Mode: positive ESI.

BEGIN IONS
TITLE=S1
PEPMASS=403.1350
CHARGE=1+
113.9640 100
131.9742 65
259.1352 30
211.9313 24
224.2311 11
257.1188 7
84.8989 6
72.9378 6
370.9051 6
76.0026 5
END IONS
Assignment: Probably not a sample metabolite as such: iron adduct ion, FeC16H31N2O4S+. Confidence 0.83. Retention 11.2 min.

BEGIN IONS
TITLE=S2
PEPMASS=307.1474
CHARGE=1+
104.0168 100 C3H6NOS+
86.9904 34 C3H3OS+
204.1385 22 C13H18NO+
58.9956 22 C2H3S+
229.0008 11
214.9862 6
213.0066 5
202.9528 4
197.0128 4
225.0445 4
154.0116 3
END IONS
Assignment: Likely formula C16H22N2O2S ([M+H]+, ion C16H23N2O2S+). Confidence 0.85. Retention 11.3 min.

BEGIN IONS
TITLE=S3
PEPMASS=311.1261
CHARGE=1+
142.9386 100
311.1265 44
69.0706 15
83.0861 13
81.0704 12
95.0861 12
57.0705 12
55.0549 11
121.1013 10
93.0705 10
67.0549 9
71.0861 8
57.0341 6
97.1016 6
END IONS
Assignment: Fragments with one fitting formula: 121.1013 C9H13+, 97.1016 C7H13+, 95.0861 C7H11+, 93.0705 C7H9+, 83.0861 C6H11+, 81.0704 C6H9+, 71.0861 C5H11+, 57.0705 C4H9+, 57.0341 C3H5O+. Retention 11.4 min.

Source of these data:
Organism or sample type: Stanieria cyanosphaera SAG 33.87
Instrument: Q Exactive HF
Preparation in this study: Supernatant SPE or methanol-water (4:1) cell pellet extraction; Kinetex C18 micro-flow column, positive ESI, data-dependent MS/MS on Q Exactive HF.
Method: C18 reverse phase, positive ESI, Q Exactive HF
Extract: solid-phase extraction of supernatant
Material: culture supernatant (SPE)
Dataset: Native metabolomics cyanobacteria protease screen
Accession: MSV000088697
